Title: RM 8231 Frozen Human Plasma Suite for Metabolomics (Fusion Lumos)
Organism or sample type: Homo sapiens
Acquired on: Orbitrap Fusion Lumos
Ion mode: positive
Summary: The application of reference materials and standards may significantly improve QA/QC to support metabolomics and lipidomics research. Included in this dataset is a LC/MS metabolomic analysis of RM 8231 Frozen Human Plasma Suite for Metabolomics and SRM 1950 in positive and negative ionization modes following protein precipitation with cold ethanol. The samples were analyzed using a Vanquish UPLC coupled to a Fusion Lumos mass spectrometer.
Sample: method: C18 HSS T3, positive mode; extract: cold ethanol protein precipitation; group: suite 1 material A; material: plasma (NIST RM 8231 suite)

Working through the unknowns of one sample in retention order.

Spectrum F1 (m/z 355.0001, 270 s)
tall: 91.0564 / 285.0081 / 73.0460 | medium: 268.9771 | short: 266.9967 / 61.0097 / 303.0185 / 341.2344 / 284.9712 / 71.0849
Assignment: Likely siloxane background ion.

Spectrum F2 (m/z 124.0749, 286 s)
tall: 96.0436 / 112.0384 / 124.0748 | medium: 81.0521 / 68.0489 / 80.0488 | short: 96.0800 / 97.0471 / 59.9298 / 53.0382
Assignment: Ion C7H10NO+, likely [M+H]+ of C7H9NO; structure open.
Assigned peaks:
  53.0382 C4H5+
  68.0489 C4H6N+
  80.0488 C5H6N+
  96.0436 C5H6NO+
  96.0800 C6H10N+
  124.0748 C7H10NO+ (precursor)

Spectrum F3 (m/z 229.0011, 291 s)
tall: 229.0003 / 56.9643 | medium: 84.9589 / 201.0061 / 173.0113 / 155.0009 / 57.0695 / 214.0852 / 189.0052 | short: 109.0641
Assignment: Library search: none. Formula: undetermined. Mass differences fit CO to 201.0061, C2H2O3 to 155.0009.

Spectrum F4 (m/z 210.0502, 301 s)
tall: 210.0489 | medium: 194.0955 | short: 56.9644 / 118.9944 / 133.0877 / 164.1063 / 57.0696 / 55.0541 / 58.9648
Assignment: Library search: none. Formula: undetermined. Small ions: 55.0541 C4H7+.

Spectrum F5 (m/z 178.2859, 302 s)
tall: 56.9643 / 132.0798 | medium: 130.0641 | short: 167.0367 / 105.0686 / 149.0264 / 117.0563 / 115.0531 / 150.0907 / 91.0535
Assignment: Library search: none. Formula: undetermined.

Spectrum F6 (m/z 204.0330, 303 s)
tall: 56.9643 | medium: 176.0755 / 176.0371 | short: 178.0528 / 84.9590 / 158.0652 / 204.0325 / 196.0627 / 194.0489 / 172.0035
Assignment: Likely calcium adduct ion: CaC6H13N2OCl+.

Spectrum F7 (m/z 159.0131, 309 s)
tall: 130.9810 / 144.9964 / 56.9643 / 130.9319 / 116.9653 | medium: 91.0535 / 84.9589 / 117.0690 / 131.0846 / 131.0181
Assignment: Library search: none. Formula: undetermined. Mass differences fit CO to 131.0181, C2H4 to 130.9810, C3H6 to 116.9653.

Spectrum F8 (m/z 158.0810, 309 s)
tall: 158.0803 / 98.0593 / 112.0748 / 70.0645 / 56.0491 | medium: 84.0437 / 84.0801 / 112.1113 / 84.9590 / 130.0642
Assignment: Ion C7H12NO3+, likely [M+H]+ of C7H11NO3; structure open.
Assigned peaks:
  56.0491 C3H6N+
  70.0645 C4H8N+
  84.0437 C4H6NO+
  84.0801 C5H10N+
  98.0593 C5H8NO+
  112.0748 C6H10NO+
  158.0803 C7H12NO3+ (precursor)

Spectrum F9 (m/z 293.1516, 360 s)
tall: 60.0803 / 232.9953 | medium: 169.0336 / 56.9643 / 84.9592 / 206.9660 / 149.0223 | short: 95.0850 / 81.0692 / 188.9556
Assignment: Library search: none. Formula: undetermined. Small ions: 95.0850 C7H11+, 81.0692 C6H9+, 60.0803 C3H10N+.

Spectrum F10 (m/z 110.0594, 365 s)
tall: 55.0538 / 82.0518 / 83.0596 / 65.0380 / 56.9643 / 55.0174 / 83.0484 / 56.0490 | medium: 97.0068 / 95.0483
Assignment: Composition C6H8NO+; not identified further. A better scan would help confirm this.
Candidates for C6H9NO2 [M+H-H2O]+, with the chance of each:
  N-Ethylsuccinimide, CCN1C(=O)CCC1=O, p=0.10
  other, p=0.90
Assigned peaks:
  55.0174 C3H3O+
  55.0538 C4H7+
  56.0490 C3H6N+
  65.0380 C5H5+
  83.0484 C5H7O+

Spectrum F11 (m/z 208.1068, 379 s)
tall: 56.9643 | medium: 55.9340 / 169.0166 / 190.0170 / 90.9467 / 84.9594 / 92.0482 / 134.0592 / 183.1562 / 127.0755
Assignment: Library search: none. Formula: undetermined. Small ions: 92.0482 C6H6N+.

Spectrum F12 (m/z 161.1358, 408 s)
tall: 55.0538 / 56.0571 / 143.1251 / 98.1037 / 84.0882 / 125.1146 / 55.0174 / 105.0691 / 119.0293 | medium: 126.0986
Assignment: Best ion formula, uncertain: C8H18NO2+. The selected precursor is its M+1 isotope peak.

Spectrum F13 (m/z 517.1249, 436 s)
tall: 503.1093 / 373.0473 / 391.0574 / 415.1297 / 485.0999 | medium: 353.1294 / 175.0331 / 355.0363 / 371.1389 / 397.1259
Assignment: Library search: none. Candidate ion formulas, none certain: C24H25N2O9S+ (77% of fragment height).

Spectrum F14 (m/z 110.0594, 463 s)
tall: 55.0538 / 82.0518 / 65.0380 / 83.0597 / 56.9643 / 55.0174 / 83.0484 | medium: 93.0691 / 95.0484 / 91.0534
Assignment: Composition C6H8NO+; not identified further. A better scan would help confirm this.
Candidates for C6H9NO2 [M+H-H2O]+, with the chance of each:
  N-Ethylsuccinimide, CCN1C(=O)CCC1=O, p=0.10
  other, p=0.90
Assigned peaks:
  55.0174 C3H3O+
  55.0538 C4H7+
  65.0380 C5H5+
  83.0484 C5H7O+

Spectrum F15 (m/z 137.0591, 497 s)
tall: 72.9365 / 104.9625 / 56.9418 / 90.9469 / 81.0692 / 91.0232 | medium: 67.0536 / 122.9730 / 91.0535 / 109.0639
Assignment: Best ion formula, uncertain: C8H9O2+. This spectrum alone may not be enough to confirm it. Much of the strong signal is not assigned to this ion.

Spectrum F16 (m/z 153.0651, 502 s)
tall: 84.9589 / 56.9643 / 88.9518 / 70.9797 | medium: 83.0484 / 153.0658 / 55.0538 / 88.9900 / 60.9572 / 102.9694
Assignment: Best ion formula, uncertain: C7H9N2O2+. This spectrum alone may not be enough to confirm it. Much of the strong signal is not assigned to this ion.

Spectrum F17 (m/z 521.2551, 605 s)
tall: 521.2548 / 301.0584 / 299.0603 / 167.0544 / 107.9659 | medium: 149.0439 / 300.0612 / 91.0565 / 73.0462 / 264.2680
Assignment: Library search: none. Formula: undetermined.

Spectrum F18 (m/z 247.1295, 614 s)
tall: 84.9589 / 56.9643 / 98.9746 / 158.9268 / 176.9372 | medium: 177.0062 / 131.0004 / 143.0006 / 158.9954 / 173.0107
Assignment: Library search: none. Formula: undetermined.

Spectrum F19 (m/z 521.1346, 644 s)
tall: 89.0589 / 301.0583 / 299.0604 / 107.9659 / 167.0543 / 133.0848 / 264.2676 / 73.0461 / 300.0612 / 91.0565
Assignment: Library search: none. Formula: undetermined. Small ions: 133.0848 C6H13O3+, 89.0589 C4H9O2+. Commonly read as 133.0848 (polyethylene glycol unit), 89.0589 (polyethylene glycol unit), though other structures fit.

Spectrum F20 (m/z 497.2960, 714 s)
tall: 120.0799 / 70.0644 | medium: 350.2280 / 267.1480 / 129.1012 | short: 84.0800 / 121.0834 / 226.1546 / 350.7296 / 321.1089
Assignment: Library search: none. Formula: undetermined. Small ions: 129.1012 C6H13N2O+, 120.0799 C8H10N+, 84.0800 C5H10N+, 70.0644 C4H8N+. Commonly read as 120.0799 (phenylalanine immonium), 70.0644 (proline immonium), though other structures fit.

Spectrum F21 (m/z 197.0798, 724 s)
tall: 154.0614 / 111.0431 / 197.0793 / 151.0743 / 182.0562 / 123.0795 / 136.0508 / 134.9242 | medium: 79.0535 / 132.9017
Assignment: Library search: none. Formula: undetermined. Mass differences fit CH2O2 to 151.0743, C2H2O3 to 123.0795. Small ions: 151.0743 C9H11O2+, 123.0795 C8H11O+, 111.0431 C6H7O2+, 79.0535 C6H7+.

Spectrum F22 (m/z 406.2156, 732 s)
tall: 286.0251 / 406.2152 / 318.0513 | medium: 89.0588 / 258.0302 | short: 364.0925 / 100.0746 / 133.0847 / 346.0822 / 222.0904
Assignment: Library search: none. Formula: undetermined. Small ions: 133.0847 C6H13O3+, 100.0746 C5H10NO+, 89.0588 C4H9O2+. Commonly read as 89.0588 (polyethylene glycol unit), though other structures fit.

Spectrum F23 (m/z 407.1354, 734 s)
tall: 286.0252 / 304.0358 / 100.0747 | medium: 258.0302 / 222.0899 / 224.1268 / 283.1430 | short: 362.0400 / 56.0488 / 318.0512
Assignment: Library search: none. Formula: undetermined. Small ions: 100.0747 C5H10NO+, 56.0488 C3H6N+.

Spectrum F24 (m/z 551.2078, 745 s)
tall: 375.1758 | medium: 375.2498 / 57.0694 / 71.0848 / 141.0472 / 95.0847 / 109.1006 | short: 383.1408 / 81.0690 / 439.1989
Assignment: Best ion formula, uncertain: C25H36NaO12+.
Assigned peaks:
  57.0694 C4H9+
  71.0848 C5H11+
  81.0690 C6H9+
  95.0847 C7H11+
  109.1006 C8H13+
  375.1758 C19H28NaO6+

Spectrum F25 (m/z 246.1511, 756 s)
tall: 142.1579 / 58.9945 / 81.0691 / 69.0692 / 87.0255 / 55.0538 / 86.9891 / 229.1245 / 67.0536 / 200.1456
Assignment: [M+H]+ of C12H23NO2S, probably 2-octyl-1,3-thiazolidine-4-carboxylic acid, CCCCCCCCC1NC(C(=O)O)CS1. Class: Carboxylic acids and derivatives.
Candidates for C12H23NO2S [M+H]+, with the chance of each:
  2-octyl-1,3-thiazolidine-4-carboxylic acid, CCCCCCCCC1NC(C(=O)O)CS1, p=0.73
  other, p=0.27
Assigned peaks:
  55.0538 C4H7+
  58.9945 C2H3S+
  67.0536 C5H7+
  69.0692 C5H9+
  81.0691 C6H9+
  86.9891 C3H3OS+
  87.0255 C4H7S+
  142.1579 C9H20N+
  200.1456 C11H22NS+
  229.1245 C12H21O2S+

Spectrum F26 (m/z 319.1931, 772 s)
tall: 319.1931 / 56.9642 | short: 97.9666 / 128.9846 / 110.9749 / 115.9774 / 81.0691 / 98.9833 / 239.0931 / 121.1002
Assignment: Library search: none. Formula: undetermined. Small ions: 121.1002 C9H13+, 81.0691 C6H9+.

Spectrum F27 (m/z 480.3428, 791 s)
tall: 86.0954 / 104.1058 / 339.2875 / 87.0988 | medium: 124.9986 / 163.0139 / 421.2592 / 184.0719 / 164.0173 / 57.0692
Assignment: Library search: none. Candidate ion formulas, none certain: C24H51NO6P+ (82% of fragment height). If right, neutral C24H50NO6P, [M+H]+. Under C24H51NO6P+: assigned ions: 339.2875 C21H39O3+, 184.0719 C5H15NO4P+, 163.0139 C5H8O4P+, 124.9986 C2H6O4P+, 104.1058 C5H14NO+, 86.0954 C5H12N+, 57.0692 C4H9+.

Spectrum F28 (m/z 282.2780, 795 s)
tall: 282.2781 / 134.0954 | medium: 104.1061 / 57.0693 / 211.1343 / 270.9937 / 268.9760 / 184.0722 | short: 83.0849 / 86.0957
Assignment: Best ion formula, uncertain: C18H36NO+. May be an in-source fragment.

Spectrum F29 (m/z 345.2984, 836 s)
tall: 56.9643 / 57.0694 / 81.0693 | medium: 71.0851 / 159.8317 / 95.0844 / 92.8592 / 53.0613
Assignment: Best ion formula, uncertain: C20H41O4+.

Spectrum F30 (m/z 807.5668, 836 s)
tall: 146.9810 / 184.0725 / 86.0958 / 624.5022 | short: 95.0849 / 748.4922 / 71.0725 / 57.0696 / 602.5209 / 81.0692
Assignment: Likely the lipid PC O-36:4;O (C44H82NO8P, [M+Na]+). The selected precursor is its M+1 isotope peak.

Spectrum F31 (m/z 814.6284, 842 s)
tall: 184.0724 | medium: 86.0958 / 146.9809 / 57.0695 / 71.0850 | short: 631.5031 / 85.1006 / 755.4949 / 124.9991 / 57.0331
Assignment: Ion C46H89NO8P+, likely [M+H]+ of C46H88NO8P; structure open. Class: Glycerophospholipids.
Assigned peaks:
  57.0331 C3H5O+
  57.0695 C4H9+
  71.0850 C5H11+
  85.1006 C6H13+
  86.0958 C5H12N+
  124.9991 C2H6O4P+
  184.0724 C5H15NO4P+
  631.5031 C36H72O6P+

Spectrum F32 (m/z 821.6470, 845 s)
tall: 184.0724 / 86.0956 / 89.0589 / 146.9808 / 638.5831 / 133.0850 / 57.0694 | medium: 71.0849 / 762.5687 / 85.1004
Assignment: Composition C46H91N2NaO6P+; not identified further. Class: Sphingolipids. A better scan would help confirm this.
Assigned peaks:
  57.0694 C4H9+
  71.0849 C5H11+
  85.1004 C6H13+
  86.0956 C5H12N+
  146.9808 C2H5NaO4P+
  638.5831 C43H76NO2+
  762.5687 C43H82NNaO6P+

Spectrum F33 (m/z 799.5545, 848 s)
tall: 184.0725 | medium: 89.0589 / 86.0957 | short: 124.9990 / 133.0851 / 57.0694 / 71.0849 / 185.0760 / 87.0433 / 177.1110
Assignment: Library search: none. Formula: undetermined. Small ions: 133.0851 C6H13O3+, 89.0589 C4H9O2+, 86.0957 C5H12N+. Commonly read as 89.0589 (polyethylene glycol unit), though other structures fit.

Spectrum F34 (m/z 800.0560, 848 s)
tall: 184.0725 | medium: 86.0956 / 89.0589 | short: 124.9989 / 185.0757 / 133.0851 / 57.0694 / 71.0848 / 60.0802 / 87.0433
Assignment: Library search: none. Formula: undetermined. Small ions: 89.0589 C4H9O2+, 86.0956 C5H12N+.
